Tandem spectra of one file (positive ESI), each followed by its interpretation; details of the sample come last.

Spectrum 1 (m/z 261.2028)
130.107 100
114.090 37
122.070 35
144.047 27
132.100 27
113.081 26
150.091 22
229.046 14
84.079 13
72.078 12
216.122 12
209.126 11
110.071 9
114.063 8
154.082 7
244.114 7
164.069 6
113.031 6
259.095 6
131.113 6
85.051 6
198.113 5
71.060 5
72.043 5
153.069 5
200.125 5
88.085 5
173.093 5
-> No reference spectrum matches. No confident formula. By mass alone: 88.085 C3H10N3+, 84.079 C5H10N+. Observed at 18 s.

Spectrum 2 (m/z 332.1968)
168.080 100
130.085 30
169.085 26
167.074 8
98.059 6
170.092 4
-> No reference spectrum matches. Tentative formulas, best first: C18H26N3O3+, score 0.42. Observed at 225 s.

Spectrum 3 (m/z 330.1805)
168.079 100 C12H10N+
144.100 31 C7H14NO2+
169.084 18
167.072 8
86.096 6 C5H12N+
-> Ion formula probably C18H24N3O3+. Observed at 231 s.

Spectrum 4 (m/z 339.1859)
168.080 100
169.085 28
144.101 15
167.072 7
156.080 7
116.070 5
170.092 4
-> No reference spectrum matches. No confident formula. By mass alone: 156.080 C11H10N+, 116.070 C5H10NO2+. Observed at 235 s.

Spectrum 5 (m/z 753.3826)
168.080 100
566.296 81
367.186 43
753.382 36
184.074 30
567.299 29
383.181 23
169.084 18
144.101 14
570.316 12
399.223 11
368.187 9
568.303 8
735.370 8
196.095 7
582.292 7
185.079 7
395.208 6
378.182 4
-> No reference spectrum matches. Tentative formulas, best first: C43H53N4O8+, score 0.09. Observed at 236 s.

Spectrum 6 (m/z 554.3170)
367.232 100
144.101 50 C7H14NO2+
196.143 41 C10H18N3O+
368.236 23
146.096 20 C10H12N+
130.086 15 C6H12NO2+
351.188 10 C18H27N2O5+
160.096 10 C7H14NO3+
162.109 8
335.208 8 C17H27N4O3+
179.117 7 C10H15N2O+
172.097 6 C8H14NO3+
134.093 6
554.317 6 precursor
164.103 5
161.107 5 C10H13N2+
129.068 5 C10H9+
84.079 5
147.098 5
369.239 5
274.190 4 C16H24N3O+
124.074 4 C7H10NO+
180.123 4
391.092 4
-> Ion C26H44N5O8+, likely [M+H]+ of C26H43N5O8; structure open. Class: Carboxylic acids and derivatives. Observed at 257 s.

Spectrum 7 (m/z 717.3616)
168.080 100 C12H10N+
717.364 21 precursor
169.085 13
685.335 7 C42H45N4O5+ (CH4O lost)
591.132 4
622.024 4
-> Ion formula probably C43H49N4O6+. Observed at 261 s.
Candidates for C43H48N4O6 [M+H]+, with the chance of each: COC(=O)C1=C2Nc3ccccc3C23CCN2CC(CC4=CC5(CCO)CC(C(=O)OC)=C6Nc7ccccc7C67CCN(C4)C57)=CC(CCO)(C1)C23, p=0.30; COC(=O)C1=C2Nc3ccccc3C23CCN2CC(CC4CN5CCC67C(=C(C(=O)OC)CC8(CCOC48)C56)Nc4ccccc47)=CC(CCO)(C1)C23, p=0.07; COC(=O)C1=C2Nc3ccccc3C23CCN2C(CC4CN5CCC67C(=C(C(=O)OC)CC8(CCOC48)C56)Nc4ccccc47)=CCC(CCO)(C1)C23, p=0.06; other, p=0.57

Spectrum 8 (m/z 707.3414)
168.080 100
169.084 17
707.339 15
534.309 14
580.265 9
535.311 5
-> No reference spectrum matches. Tentative formulas, best first: C41H47N4O7+, score 0.09. Observed at 293 s.

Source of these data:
Source: Homo sapiens
Acquired on: maXis
Preparation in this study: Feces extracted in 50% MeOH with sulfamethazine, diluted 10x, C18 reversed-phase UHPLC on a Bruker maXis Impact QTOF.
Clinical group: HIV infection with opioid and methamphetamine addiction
Method: C18 RP-UHPLC, Bruker maXis Impact
Extract: 50% methanol
Treatment: no buffer
Material: feces
Dataset: SEED - HNRC MIBI HIV fecal samples 04042019
MassIVE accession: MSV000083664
